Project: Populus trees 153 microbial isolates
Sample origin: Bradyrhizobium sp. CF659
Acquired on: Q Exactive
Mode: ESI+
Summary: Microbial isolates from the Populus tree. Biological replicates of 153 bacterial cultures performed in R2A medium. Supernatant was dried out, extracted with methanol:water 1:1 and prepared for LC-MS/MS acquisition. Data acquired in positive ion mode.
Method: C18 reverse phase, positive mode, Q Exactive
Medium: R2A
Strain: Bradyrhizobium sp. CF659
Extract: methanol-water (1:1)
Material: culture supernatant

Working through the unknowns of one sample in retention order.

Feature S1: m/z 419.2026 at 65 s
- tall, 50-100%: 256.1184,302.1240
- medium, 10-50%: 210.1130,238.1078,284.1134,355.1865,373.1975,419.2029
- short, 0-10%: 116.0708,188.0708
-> Mass differences fit CH2O2 to 373.1975, CH2O2 + H2O to 355.1865. By mass alone: 116.0708 C5H10NO2+.

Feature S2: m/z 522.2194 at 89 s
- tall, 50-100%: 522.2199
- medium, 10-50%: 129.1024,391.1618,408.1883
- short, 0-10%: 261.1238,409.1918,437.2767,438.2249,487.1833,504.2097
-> Mass differences fit H2O to 504.2097, H2O + NH3 to 487.1833.

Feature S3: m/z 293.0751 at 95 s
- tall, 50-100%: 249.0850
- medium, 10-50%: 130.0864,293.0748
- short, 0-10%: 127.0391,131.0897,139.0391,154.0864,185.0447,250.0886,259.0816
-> Ion C11H14N2NaO6+, likely [M+Na]+ of C11H14N2O6; structure open. This scan alone may not settle the call.
Peaks:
- 127.0391: C6H7O3+ loss of C5H7N2NaO3
- 130.0864: C6H12NO2+ loss of C5H2NNaO4
- 139.0391: C7H7O3+ loss of C4H7N2NaO3
- 154.0864: C8H12NO2+ loss of C3H2NNaO4
- 185.0447: C8H9O5+ loss of C3H5N2NaO
- 249.0850: C10H14N2NaO4+ loss of CO2
- 293.0748: C11H14N2NaO6+ precursor

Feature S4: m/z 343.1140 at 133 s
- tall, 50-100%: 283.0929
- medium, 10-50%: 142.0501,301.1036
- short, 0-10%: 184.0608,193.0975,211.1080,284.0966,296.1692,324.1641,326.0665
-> Mass differences fit C2H2O to 301.1036, C2H4O2 to 283.0929. Candidate ion formulas, none certain: C14H19N2O8+ (71% of fragment height). Top candidate: [M+H]+ of C14H18N2O8. Under C14H19N2O8+: assigned ions: 301.1036 C12H17N2O7+, 283.0929 C12H15N2O6+, 211.1080 C10H15N2O3+, 193.0975 C10H13N2O2+, 184.0608 C8H10NO4+, 142.0501 C6H8NO3+.

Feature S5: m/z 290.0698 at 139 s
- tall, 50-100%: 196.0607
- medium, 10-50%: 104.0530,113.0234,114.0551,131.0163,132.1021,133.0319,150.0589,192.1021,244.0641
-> Ion C11H16NO6S+, likely [M+H]+ of C11H15NO6S; structure open. Likely class: Carboxylic acids and derivatives.
Peaks:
- 104.0530: C4H10NS+ loss of C7H6O6
- 113.0234: C5H5O3+ loss of C6H11NO3S
- 114.0551: C5H8NO2+ loss of C6H8O4S
- 131.0163: C5H7O2S+ loss of C6H9NO4
- 133.0319: C5H9O2S+ loss of C6H7NO4
- 150.0589: C5H12NO2S+ loss of C6H4O4
- 192.1021: C11H14NO2+ loss of H2O4S
- 196.0607: C9H10NO4+ loss of C2H6O2S
- 244.0641: C10H14NO4S+ loss of CH2O2

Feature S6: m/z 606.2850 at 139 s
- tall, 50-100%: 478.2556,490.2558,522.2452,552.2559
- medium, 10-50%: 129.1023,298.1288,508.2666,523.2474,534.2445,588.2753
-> Mass differences fit H2O to 588.2753.

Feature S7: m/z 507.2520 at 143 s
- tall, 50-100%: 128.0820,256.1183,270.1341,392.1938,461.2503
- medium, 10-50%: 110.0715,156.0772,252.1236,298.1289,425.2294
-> By mass alone: 156.0772 C6H10N3O2+, 128.0820 C5H10N3O+, 110.0715 C5H8N3+. Commonly read as 110.0715 (histidine immonium), though other structures fit.

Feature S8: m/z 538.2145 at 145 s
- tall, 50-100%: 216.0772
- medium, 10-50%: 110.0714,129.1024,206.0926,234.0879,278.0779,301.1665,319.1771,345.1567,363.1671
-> By mass alone: 110.0714 C5H8N3+. Commonly read as 110.0714 (histidine immonium), though other structures fit. Candidate ion formulas, none certain: C23H32N5O10+ (100% of fragment height).

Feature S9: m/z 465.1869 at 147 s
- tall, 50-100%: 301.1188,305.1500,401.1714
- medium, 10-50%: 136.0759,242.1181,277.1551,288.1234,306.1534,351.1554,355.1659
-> Ion C22H29N2O9+, likely [M+H]+ of C22H28N2O9; structure open.
Peaks:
- 136.0759: C8H10NO+
- 242.1181: C15H16NO2+
- 277.1551: C15H21N2O3+ loss of C7H8O6
- 288.1234: C16H18NO4+ loss of C6H11NO5
- 301.1188: C16H17N2O4+ loss of C6H12O5
- 305.1500: C16H21N2O4+ loss of C6H8O5
- 351.1554: C17H23N2O6+ loss of C5H6O3
- 355.1659: C20H23N2O4+ loss of C2H6O5
- 401.1714: C21H25N2O6+ loss of CH2O2 + H2O

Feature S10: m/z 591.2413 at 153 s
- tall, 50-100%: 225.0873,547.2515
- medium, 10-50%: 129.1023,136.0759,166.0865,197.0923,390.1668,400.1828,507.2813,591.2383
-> Mass differences fit CO2 to 547.2515. By mass alone: 136.0759 C8H10NO+. Commonly read as 136.0759 (tyrosine immonium), though other structures fit.

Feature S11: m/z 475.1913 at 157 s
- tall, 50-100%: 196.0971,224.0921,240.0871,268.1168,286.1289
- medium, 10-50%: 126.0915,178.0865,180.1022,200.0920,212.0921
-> Candidate ion formulas, none certain: C20H31N2O11+ (94% of fragment height). Under C20H31N2O11+: main product ions: 286.1289 C13H20NO6+, 240.0871 C11H14NO5+, 224.0921 C11H14NO4+, 212.0921 C10H14NO4+, 200.0920 C9H14NO4+, 196.0971 C10H14NO3+, 180.1022 C10H14NO2+, 178.0865 C10H12NO2+, 126.0915 C7H12NO+.

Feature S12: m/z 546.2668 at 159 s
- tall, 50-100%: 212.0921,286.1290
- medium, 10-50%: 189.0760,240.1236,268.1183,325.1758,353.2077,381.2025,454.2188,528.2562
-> Mass differences fit H2O to 528.2562. Candidate ion formulas, none certain: C24H40N3O11+ (100% of fragment height).

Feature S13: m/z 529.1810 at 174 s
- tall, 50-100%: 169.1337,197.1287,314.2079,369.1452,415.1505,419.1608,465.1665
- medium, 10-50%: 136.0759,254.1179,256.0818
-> Mass differences fit CH2O2 + H2O to 465.1665. By mass alone: 169.1337 C9H17N2O+, 136.0759 C8H10NO+. Commonly read as 136.0759 (tyrosine immonium), though other structures fit. Candidate ion formulas, none certain: C26H29N2O10+ (94% of fragment height).

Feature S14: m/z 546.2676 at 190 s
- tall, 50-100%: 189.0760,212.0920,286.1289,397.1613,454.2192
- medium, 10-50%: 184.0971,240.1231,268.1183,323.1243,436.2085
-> Candidate ion formulas, none certain: C24H40N3O11+ (97% of fragment height).

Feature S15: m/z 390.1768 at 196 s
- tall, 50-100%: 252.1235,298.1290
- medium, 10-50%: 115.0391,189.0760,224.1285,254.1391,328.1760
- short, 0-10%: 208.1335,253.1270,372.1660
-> Candidate ion formulas, none certain: C17H28NO9+ (88% of fragment height). Under C17H28NO9+: assigned ions: 372.1660 C17H26NO8+, 328.1760 C16H26NO6+, 298.1290 C14H20NO6+, 254.1391 C13H20NO4+, 252.1235 C13H18NO4+, 224.1285 C12H18NO3+, 208.1335 C12H18NO2+, 189.0760 C8H13O5+, 115.0391 C5H7O3+.

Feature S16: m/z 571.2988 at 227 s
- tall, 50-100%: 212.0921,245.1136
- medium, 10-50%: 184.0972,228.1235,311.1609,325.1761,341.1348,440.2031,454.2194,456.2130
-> Candidate ion formulas, none certain: C26H43N4O10+ (100% of fragment height).

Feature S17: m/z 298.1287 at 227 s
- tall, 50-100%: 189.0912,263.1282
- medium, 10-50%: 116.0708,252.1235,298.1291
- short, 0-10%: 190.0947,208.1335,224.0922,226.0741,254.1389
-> Ion C14H20NO6+, likely [M+H]+ of C14H19NO6; structure open.
Peaks:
- 116.0708: C5H10NO2+ loss of C9H10O4
- 189.0912: C12H13O2+ loss of C2H7NO4
- 208.1335: C12H18NO2+ loss of C2H2O4
- 224.0922: C11H14NO4+ loss of C3H6O2
- 252.1235: C13H18NO4+ loss of CH2O2
- 254.1389: C13H20NO4+ loss of CO2
- 298.1291: C14H20NO6+ precursor

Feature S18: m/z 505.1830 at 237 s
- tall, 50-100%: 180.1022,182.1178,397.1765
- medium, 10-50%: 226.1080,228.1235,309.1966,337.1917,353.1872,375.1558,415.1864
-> Candidate ion formulas, none certain: C25H33N2O5S2+ (100% of fragment height); C24H29N2O10+ (100% of fragment height). Under C25H33N2O5S2+: peaks explained: 415.1864 C23H31N2OS2+, 375.1558 C20H27N2OS2+, 353.1872 C21H25N2O3+, 337.1917 C21H25N2O2+, 309.1966 C20H25N2O+, 228.1235 C11H18NO4+, 226.1080 C11H16NO4+, 182.1178 C10H16NO2+, 180.1022 C10H14NO2+.

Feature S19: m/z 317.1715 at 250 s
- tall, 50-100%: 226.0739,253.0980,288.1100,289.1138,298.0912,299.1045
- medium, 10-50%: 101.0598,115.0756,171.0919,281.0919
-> By mass alone: 115.0756 C6H11O2+, 101.0598 C5H9O2+.

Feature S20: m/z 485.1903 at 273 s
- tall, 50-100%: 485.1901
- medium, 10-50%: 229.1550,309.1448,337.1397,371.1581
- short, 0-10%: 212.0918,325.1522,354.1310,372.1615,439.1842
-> Ion C23H30N2NaO8+, likely [M+Na]+ of C23H30N2O8; structure open. Likely class: Carboxylic acids and derivatives. This ion alone may not settle the call.
Peaks:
- 212.0918: C10H14NO4+
- 229.1550: C11H21N2O3+
- 309.1448: C15H21N2O5+ loss of C8H9NaO3
- 325.1522: C17H22N2NaO3+ loss of C6H8O5
- 337.1397: C16H21N2O6+ loss of C7H9NaO2
- 354.1310: C18H21NNaO5+ loss of C5H9NO3
- 371.1581: C18H24N2NaO5+ loss of C5H6O3
- 485.1901: C23H30N2NaO8+ precursor

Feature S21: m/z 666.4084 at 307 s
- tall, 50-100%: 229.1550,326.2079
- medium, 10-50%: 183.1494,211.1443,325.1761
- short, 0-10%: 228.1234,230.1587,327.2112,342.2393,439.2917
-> No annotation.
